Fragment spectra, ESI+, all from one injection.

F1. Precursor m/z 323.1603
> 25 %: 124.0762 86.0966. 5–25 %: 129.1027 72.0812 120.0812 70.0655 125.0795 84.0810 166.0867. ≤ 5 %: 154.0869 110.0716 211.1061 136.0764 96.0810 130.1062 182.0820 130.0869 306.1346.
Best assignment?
Best ion formula, uncertain: C16H23N2O5+. Estimated probability 0.70. tR 124 s.
Peaks: 166.0867 C9H12NO2+ | 154.0869 C8H12NO2+ | 129.1027 C6H13N2O+ | 124.0762 C7H10NO+ | 120.0812 C8H10N+ | 86.0966 C5H12N+ | 84.0810 C5H10N+ | 72.0812 C4H10N+ | 70.0655 C4H8N+

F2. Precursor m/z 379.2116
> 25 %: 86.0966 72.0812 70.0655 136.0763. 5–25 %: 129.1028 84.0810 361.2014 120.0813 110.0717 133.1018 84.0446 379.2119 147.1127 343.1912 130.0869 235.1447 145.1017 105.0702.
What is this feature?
Losses from the precursor: H2O to 361.2014. By mass alone: 147.1127 C6H15N2O2+, 145.1017 C11H13+, 136.0763 C8H10NO+, 133.1018 C10H13+, 130.0869 C6H12NO2+, 129.1028 C6H13N2O+, 120.0813 C8H10N+, 110.0717 C5H8N3+, 105.0702 C8H9+, 86.0966 C5H12N+, 84.0810 C5H10N+, 84.0446 C4H6NO+, 72.0812 C4H10N+, 70.0655 C4H8N+. Often a marker: 136.0763 (tyrosine immonium), 120.0813 (phenylalanine immonium), 110.0717 (histidine immonium); isomers are possible. Formula candidates: C14H31N6O4S+ 0.15. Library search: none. tR 111 s.

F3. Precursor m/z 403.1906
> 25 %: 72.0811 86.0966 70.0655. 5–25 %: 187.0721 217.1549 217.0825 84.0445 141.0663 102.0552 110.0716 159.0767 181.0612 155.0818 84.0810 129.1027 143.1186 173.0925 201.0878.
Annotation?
By mass alone: 173.0925 C7H13N2O3+, 159.0767 C6H11N2O3+, 155.0818 C7H11N2O2+, 143.1186 C7H15N2O+, 141.0663 C6H9N2O2+, 129.1027 C6H13N2O+, 110.0716 C5H8N3+, 102.0552 C4H8NO2+, 86.0966 C5H12N+, 84.0810 C5H10N+, 84.0445 C4H6NO+, 72.0811 C4H10N+, 70.0655 C4H8N+. Often a marker: 86.0966 (leucine or isoleucine immonium), 84.0445 (glutamate or glutamine fragment), 70.0655 (proline immonium); isomers are possible. Formula: undetermined. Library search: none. tR 76 s.

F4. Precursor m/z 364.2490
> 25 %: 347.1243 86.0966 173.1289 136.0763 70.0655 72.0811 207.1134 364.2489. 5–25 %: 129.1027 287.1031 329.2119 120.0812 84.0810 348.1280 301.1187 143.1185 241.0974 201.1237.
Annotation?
Best ion formula, uncertain: C21H34NO4+. tR 121 s.

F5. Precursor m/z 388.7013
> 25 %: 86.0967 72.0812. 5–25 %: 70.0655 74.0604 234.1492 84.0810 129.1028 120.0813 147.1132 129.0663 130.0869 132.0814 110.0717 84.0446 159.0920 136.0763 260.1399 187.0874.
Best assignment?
By mass alone: 159.0920 C10H11N2+, 147.1132 C6H15N2O2+, 136.0763 C8H10NO+, 132.0814 C9H10N+, 130.0869 C6H12NO2+, 129.1028 C6H13N2O+, 129.0663 C5H9N2O2+, 120.0813 C8H10N+, 110.0717 C5H8N3+, 86.0967 C5H12N+, 84.0810 C5H10N+, 84.0446 C4H6NO+, 74.0604 C3H8NO+, 72.0812 C4H10N+, 70.0655 C4H8N+. Often a marker: 120.0813 (phenylalanine immonium), 86.0967 (leucine or isoleucine immonium), 84.0810 (lysine or pipecolate immonium); isomers are possible. Formula: undetermined. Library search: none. tR 130 s.

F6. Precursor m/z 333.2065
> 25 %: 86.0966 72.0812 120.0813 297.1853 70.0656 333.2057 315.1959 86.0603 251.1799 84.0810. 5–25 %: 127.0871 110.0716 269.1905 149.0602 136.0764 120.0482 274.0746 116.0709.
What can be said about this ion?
Losses from the precursor: H2O to 315.1959, 2 H2O to 297.1853, CH2O2 + H2O to 269.1905. By mass alone: 127.0871 C6H11N2O+, 120.0813 C8H10N+, 116.0709 C5H10NO2+, 110.0716 C5H8N3+, 86.0966 C5H12N+, 86.0603 C4H8NO+, 84.0810 C5H10N+, 72.0812 C4H10N+, 70.0656 C4H8N+. Often a marker: 120.0813 (phenylalanine immonium), 110.0716 (histidine immonium), 86.0966 (leucine or isoleucine immonium); isomers are possible. Formula: undetermined. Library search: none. tR 122 s.

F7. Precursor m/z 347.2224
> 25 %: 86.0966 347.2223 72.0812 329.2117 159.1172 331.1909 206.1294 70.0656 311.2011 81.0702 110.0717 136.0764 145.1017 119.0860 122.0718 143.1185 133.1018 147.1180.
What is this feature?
Losses from the precursor: H2O to 329.2117, 2 H2O to 311.2011. By mass alone: 159.1172 C12H15+, 145.1017 C11H13+, 143.1185 C7H15N2O+, 136.0764 C8H10NO+, 133.1018 C10H13+, 122.0718 C6H8N3+, 119.0860 C9H11+, 110.0717 C5H8N3+, 86.0966 C5H12N+, 81.0702 C6H9+, 72.0812 C4H10N+, 70.0656 C4H8N+. Often a marker: 136.0764 (tyrosine immonium), 110.0717 (histidine immonium), 86.0966 (leucine or isoleucine immonium); isomers are possible. Formula: undetermined. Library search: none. tR 110 s.

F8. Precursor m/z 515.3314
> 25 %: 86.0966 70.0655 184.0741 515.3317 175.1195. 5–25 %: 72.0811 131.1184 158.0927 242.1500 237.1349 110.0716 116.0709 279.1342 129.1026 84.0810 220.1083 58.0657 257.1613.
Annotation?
By mass alone: 158.0927 C6H12N3O2+, 131.1184 C6H15N2O+, 129.1026 C6H13N2O+, 116.0709 C5H10NO2+, 110.0716 C5H8N3+, 86.0966 C5H12N+, 84.0810 C5H10N+, 72.0811 C4H10N+, 70.0655 C4H8N+, 58.0657 C3H8N+. Often a marker: 70.0655 (proline immonium); isomers are possible. Formula: undetermined. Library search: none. tR 95 s.

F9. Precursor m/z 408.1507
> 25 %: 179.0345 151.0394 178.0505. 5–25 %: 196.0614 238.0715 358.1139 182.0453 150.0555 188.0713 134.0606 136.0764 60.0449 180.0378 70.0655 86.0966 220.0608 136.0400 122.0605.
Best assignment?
Ion C16H26NO11+, likely [M+H]+ of C16H25NO11; structure open. Likely class: Organooxygen compounds. Estimated probability 0.88. tR 63 s.
Peaks: 358.1139 C15H20NO9+ | 220.0608 C11H10NO4+ | 196.0614 C9H10NO4+ | 188.0713 C11H10NO2+ | 182.0453 C8H8NO4+ | 179.0345 C9H7O4+ | 178.0505 C9H8NO3+ | 151.0394 C8H7O3+ | 150.0555 C8H8NO2+ | 136.0764 C8H10NO+ | 136.0400 C7H6NO2+ | 134.0606 C8H8NO+ | 122.0605 C7H8NO+ | 86.0966 C5H12N+ | 70.0655 C4H8N+ | 60.0449 C2H6NO+
Ranked candidates for C16H25NO11 [M+H]+: COC1(C(=O)O)CC(O)C(NC(C)=O)C(C(OC(C)=O)C(O)COC(C)=O)O1 (in silico) (0.08) | COC1(C(=O)O)CC(OC(C)=O)C(NC(C)=O)C(C(O)C(O)COC(C)=O)O1 (0.04) | something else (0.88)

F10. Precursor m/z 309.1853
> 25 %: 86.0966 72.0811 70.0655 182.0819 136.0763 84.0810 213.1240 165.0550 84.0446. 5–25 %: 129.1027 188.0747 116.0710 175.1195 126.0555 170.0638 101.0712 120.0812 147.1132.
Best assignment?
By mass alone: 147.1132 C6H15N2O2+, 129.1027 C6H13N2O+, 120.0812 C8H10N+, 116.0710 C5H10NO2+, 101.0712 C4H9N2O+, 86.0966 C5H12N+, 84.0810 C5H10N+, 84.0446 C4H6NO+, 72.0811 C4H10N+, 70.0655 C4H8N+. Often a marker: 120.0812 (phenylalanine immonium), 86.0966 (leucine or isoleucine immonium), 84.0810 (lysine or pipecolate immonium); isomers are possible. Formula: undetermined. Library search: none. tR 34 s.

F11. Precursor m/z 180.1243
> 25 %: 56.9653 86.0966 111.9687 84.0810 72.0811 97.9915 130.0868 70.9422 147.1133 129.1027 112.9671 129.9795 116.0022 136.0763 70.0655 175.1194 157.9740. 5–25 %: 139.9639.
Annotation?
By mass alone: 129.1027 C6H13N2O+, 86.0966 C5H12N+, 72.0811 C4H10N+. Often a marker: 86.0966 (leucine or isoleucine immonium); isomers are possible. Formula: undetermined. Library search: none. tR 36 s.

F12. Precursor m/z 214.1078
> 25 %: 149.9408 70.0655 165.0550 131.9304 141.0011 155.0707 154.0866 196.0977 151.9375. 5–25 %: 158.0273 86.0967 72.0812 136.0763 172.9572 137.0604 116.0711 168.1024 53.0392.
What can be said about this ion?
Ion formula C10H16NO4+; adduct and structure open. Estimated probability 0.98. tR 125 s.
Peaks: 196.0977 C10H14NO3+ | 168.1024 C9H14NO2+ | 165.0550 C9H9O3+ | 155.0707 C8H11O3+ | 154.0866 C8H12NO2+ | 137.0604 C8H9O2+ | 136.0763 C8H10NO+ | 116.0711 C5H10NO2+ | 86.0967 C5H12N+ | 72.0812 C4H10N+ | 70.0655 C4H8N+ | 53.0392 C4H5+

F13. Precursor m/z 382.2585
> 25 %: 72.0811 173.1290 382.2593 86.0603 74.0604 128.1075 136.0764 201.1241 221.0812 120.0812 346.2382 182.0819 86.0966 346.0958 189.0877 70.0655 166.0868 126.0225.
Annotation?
Losses from the precursor: 2 H2O to 346.2382. By mass alone: 173.1290 C8H17N2O2+, 136.0764 C8H10NO+, 128.1075 C7H14NO+, 120.0812 C8H10N+, 86.0966 C5H12N+, 86.0603 C4H8NO+, 74.0604 C3H8NO+, 72.0811 C4H10N+, 70.0655 C4H8N+. Often a marker: 136.0764 (tyrosine immonium), 120.0812 (phenylalanine immonium), 86.0966 (leucine or isoleucine immonium); isomers are possible. Formula: undetermined. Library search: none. tR 89 s.

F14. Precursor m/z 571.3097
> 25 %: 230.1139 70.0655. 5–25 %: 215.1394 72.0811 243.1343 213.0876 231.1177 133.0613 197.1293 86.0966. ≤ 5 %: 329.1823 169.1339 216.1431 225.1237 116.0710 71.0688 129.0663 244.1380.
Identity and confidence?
Best ion formula, uncertain: C25H43N6O9+. This ion alone may not settle the call. Estimated probability 0.60. tR 104 s.
Peaks: 243.1343 C11H19N2O4+ | 230.1139 C9H16N3O4+ | 215.1394 C10H19N2O3+ | 213.0876 C9H13N2O4+ | 197.1293 C10H17N2O2+ | 133.0613 C4H9N2O3+ | 86.0966 C5H12N+ | 72.0811 C4H10N+ | 70.0655 C4H8N+

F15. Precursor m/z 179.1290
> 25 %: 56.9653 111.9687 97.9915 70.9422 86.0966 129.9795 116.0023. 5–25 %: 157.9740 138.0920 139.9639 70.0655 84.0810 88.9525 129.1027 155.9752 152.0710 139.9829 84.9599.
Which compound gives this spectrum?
Best ion formula, uncertain: C9H15N4+. The call may need more than this one scan. Much of the strong signal is not assigned to this ion. tR 54 s.

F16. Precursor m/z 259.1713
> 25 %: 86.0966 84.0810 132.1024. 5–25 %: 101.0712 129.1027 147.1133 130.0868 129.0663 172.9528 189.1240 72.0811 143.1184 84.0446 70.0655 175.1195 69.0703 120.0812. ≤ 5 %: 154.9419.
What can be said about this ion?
By mass alone: 69.0703 C5H9+. Formula: undetermined. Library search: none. tR 55 s.

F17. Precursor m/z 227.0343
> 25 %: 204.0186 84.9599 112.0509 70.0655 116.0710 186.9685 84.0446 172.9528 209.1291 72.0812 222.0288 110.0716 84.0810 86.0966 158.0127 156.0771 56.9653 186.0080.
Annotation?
Likely metal adduct ion. Estimated probability 0.53. tR 20 s.

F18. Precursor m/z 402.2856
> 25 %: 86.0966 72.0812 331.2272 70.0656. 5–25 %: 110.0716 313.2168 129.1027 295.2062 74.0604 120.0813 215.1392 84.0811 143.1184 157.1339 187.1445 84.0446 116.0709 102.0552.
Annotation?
By mass alone: 157.1339 C8H17N2O+, 143.1184 C7H15N2O+, 129.1027 C6H13N2O+, 120.0813 C8H10N+, 116.0709 C5H10NO2+, 110.0716 C5H8N3+, 102.0552 C4H8NO2+, 86.0966 C5H12N+, 84.0811 C5H10N+, 84.0446 C4H6NO+, 74.0604 C3H8NO+, 72.0812 C4H10N+, 70.0656 C4H8N+. Often a marker: 110.0716 (histidine immonium), 86.0966 (leucine or isoleucine immonium), 70.0656 (proline immonium); isomers are possible. Formula candidates: C22H36N5O2+ 0.38. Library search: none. tR 122 s.

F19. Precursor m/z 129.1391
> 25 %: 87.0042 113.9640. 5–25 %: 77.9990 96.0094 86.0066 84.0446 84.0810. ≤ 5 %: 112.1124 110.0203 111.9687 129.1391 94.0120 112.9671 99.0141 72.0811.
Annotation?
Best ion formula, uncertain: C7H17N2+. Much of the strong signal is not assigned to this ion. tR 49 s.

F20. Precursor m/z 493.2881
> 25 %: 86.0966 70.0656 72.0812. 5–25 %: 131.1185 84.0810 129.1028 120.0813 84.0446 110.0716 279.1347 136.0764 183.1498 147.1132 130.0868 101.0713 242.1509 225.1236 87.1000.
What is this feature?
By mass alone: 147.1132 C6H15N2O2+, 136.0764 C8H10NO+, 131.1185 C6H15N2O+, 130.0868 C6H12NO2+, 129.1028 C6H13N2O+, 120.0813 C8H10N+, 110.0716 C5H8N3+, 101.0713 C4H9N2O+, 86.0966 C5H12N+, 84.0810 C5H10N+, 84.0446 C4H6NO+, 72.0812 C4H10N+, 70.0656 C4H8N+. Often a marker: 84.0810 (lysine or pipecolate immonium), 70.0656 (proline immonium); isomers are possible. Formula candidates: C21H41N4O9+ 0.14. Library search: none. tR 113 s.

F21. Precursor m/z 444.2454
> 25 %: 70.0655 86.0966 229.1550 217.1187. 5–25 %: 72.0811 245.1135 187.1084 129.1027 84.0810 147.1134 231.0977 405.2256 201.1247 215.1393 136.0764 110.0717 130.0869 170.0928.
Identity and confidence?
Ion C19H34N5O7+, likely [M+H]+ of C19H33N5O7; structure open. This scan alone may not settle the call. Estimated probability 0.84. tR 90 s.
Peaks: 245.1135 C10H17N2O5+ | 231.0977 C9H15N2O5+ | 229.1550 C11H21N2O3+ | 217.1187 C9H17N2O4+ | 215.1393 C10H19N2O3+ | 201.1247 C9H17N2O3+ | 187.1084 C8H15N2O3+ | 170.0928 C7H12N3O2+ | 147.1134 C6H15N2O2+ | 136.0764 C8H10NO+ | 130.0869 C6H12NO2+ | 129.1027 C6H13N2O+ | 110.0717 C5H8N3+ | 86.0966 C5H12N+ | 84.0810 C5H10N+ | 72.0811 C4H10N+ | 70.0655 C4H8N+

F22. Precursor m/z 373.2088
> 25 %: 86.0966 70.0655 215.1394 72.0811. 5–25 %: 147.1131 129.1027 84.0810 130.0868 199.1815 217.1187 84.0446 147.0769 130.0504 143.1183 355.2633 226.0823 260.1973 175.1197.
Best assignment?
Ion C16H29N4O6+, likely [M+H]+ of C16H28N4O6; structure open. Estimated probability 0.90. tR 45 s.
Peaks: 260.1973 C12H26N3O3+ | 226.0823 C9H12N3O4+ | 217.1187 C9H17N2O4+ | 215.1394 C10H19N2O3+ | 199.1815 C11H23N2O+ | 175.1197 C6H15N4O2+ | 147.1131 C6H15N2O2+ | 147.0769 C5H11N2O3+ | 143.1183 C7H15N2O+ | 130.0868 C6H12NO2+ | 130.0504 C5H8NO3+ | 129.1027 C6H13N2O+ | 86.0966 C5H12N+ | 84.0810 C5H10N+ | 84.0446 C4H6NO+ | 72.0811 C4H10N+ | 70.0655 C4H8N+

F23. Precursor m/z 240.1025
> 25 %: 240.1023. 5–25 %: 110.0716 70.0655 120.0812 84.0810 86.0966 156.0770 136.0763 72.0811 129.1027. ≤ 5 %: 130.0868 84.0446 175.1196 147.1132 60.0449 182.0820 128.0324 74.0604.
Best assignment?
By mass alone: 147.1132 C6H15N2O2+, 130.0868 C6H12NO2+, 129.1027 C6H13N2O+, 120.0812 C8H10N+, 110.0716 C5H8N3+, 86.0966 C5H12N+, 84.0810 C5H10N+, 74.0604 C3H8NO+, 72.0811 C4H10N+, 70.0655 C4H8N+, 60.0449 C2H6NO+. Often a marker: 120.0812 (phenylalanine immonium), 110.0716 (histidine immonium), 86.0966 (leucine or isoleucine immonium); isomers are possible. Formula: undetermined. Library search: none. tR 32 s.

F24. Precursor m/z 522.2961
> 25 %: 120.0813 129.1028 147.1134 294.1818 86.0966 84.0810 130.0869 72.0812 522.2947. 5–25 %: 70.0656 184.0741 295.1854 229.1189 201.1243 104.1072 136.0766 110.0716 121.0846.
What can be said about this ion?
Ion C25H40N5O7+, likely [M+H]+ of C25H39N5O7; structure open. Likely class: Polypeptides. Estimated probability 0.85. tR 119 s.
Peaks: 522.2947 precursor | 294.1818 C15H24N3O3+ | 229.1189 C10H17N2O4+ | 201.1243 C9H17N2O3+ | 147.1134 C6H15N2O2+ | 136.0766 C8H10NO+ | 130.0869 C6H12NO2+ | 129.1028 C6H13N2O+ | 120.0813 C8H10N+ | 110.0716 C5H8N3+ | 104.1072 C5H14NO+ | 86.0966 C5H12N+ | 84.0810 C5H10N+ | 72.0812 C4H10N+ | 70.0656 C4H8N+

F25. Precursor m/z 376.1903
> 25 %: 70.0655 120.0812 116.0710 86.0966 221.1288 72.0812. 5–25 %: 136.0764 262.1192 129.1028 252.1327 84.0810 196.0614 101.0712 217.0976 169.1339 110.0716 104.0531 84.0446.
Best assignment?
By mass alone: 169.1339 C9H17N2O+, 136.0764 C8H10NO+, 129.1028 C6H13N2O+, 120.0812 C8H10N+, 116.0710 C5H10NO2+, 110.0716 C5H8N3+, 101.0712 C4H9N2O+, 86.0966 C5H12N+, 84.0810 C5H10N+, 84.0446 C4H6NO+, 72.0812 C4H10N+, 70.0655 C4H8N+. Often a marker: 136.0764 (tyrosine immonium), 120.0812 (phenylalanine immonium), 86.0966 (leucine or isoleucine immonium); isomers are possible. Formula candidates: C16H30N3O5S+ 0.49. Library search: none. tR 94 s.

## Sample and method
Sample origin: Mus musculus
Acquired on: Q-Exactive
Material: feces
Title: assorted dataset
Keywords: hypoxia atherosclerosis sleep apnea
Repository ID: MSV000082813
